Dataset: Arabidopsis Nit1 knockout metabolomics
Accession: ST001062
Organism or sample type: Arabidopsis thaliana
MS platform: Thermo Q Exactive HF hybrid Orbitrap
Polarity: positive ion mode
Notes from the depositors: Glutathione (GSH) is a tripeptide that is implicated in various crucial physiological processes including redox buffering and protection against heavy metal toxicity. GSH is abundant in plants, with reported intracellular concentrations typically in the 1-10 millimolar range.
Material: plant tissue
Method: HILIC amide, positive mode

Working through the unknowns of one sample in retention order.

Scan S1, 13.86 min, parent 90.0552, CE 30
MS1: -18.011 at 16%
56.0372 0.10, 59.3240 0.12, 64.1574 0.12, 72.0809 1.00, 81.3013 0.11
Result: Composition C3H8NO2+; not identified further. This scan alone may not settle the call. Much of the strong signal is not assigned to this ion.

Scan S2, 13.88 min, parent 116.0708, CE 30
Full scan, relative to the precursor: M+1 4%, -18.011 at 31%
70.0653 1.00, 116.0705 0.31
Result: C5H10NO2+; most likely C5H9NO2 as [M+H]+. No structure assigned. This scan alone may not settle the call.
Structure candidates for C5H9NO2 [M+H]+, most likely first: Proline, O=C(O)C1CCCN1, p=32% | other, p=68%
Peak assignments: 70.0653 C4H8N+ loss of CH2O2 | 116.0705 C5H10NO2+ precursor

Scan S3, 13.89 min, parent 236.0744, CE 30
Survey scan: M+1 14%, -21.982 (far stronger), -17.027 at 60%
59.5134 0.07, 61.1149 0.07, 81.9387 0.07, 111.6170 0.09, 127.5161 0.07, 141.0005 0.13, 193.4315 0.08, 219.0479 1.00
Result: Composition C12H14NO2S+; not identified further.
Peak assignments: 141.0005 C6H5O2S+ loss of C6H9N | 219.0479 C12H11O2S+ loss of NH3
